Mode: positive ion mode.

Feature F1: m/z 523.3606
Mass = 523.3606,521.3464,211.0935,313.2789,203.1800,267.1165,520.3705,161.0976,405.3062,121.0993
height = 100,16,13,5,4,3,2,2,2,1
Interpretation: Composition C28H52NaO7+; not identified further. Retention time: 547 s.

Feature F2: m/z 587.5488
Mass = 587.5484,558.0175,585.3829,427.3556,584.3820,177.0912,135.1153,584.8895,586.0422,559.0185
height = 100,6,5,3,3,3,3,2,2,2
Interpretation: Ion formula probably C36H72N2NaO2+. This ion alone may not settle the call. Retention time: 552 s.

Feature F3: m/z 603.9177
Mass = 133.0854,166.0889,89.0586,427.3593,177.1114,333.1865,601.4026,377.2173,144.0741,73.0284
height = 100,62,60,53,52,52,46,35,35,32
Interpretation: By mass alone: 89.0586 C4H9O2+, 73.0284 C3H5O2+. Formula: undetermined. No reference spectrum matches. Retention time: 537 s.

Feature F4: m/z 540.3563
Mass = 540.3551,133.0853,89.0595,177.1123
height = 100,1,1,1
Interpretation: Tentatively CCCCCCCCC=CCCCCCCCCOCCOCCOCCOC(=O)CS(=O)(=O)O or a related isomer (C26H50O8S, [M+NH4]+). This scan alone may not settle the call. Estimated probability 0.60. Retention time: 539 s.
Peaks:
- 89.0595 C4H9O2+
- 133.0853 C6H13O3+
- 177.1123 C8H17O4+
- 540.3551 C26H54NO8S+ (precursor)
Structure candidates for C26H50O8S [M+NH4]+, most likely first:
- 60% CCCCCCCCC=CCCCCCCCCOCCOCCOCCOC(=O)CS(=O)(=O)O
- 40% something else

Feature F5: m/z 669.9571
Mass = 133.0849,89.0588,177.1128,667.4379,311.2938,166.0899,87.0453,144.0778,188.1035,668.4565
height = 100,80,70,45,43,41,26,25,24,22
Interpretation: By mass alone: 89.0588 C4H9O2+. Formula: undetermined. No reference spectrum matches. Retention time: 532 s.

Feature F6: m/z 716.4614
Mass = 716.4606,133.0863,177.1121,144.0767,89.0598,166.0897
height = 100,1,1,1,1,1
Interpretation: Ion formula probably C34H70NO12S+. This scan alone may not settle the call. Estimated probability 0.79. Retention time: 530 s.
Peaks:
- 89.0598 C4H9O2+
- 133.0863 C6H13O3+
- 166.0897 C6H16NO2S+
- 177.1121 C8H17O4+
- 716.4606 C34H70NO12S+ (precursor)

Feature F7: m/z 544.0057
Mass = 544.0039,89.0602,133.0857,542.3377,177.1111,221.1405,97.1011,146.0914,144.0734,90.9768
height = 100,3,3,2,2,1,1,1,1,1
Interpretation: By mass alone: 146.0914 C5H12N3O2+, 97.1011 C7H13+, 89.0602 C4H9O2+. Formula: undetermined. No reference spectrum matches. Retention time: 524 s.

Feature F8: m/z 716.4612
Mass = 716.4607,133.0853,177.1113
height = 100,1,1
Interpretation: Likely CCCCCCCCC=CCCCCCCCCOCCOCCOCCOCCOCCOCCOCCOC(=O)CS(=O)(=O)O or a close isomer (C34H66O12S, [M+NH4]+). Estimated probability 0.83. Retention time: 528 s.
Peaks:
- 133.0853 C6H13O3+
- 177.1113 C8H17O4+
- 716.4607 C34H70NO12S+ (precursor)
Structure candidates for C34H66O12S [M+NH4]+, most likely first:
- 83% CCCCCCCCC=CCCCCCCCCOCCOCCOCCOCCOCCOCCOCCOC(=O)CS(=O)(=O)O
- 17% something else

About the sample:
Organism: Homo sapiens
Mass spectrometer: maXis
Study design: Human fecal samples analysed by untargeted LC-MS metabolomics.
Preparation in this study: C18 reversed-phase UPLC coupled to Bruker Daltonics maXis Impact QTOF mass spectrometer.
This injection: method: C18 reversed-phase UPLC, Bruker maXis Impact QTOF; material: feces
Project: ONR - Human- QTOF
Keywords: human, fecal
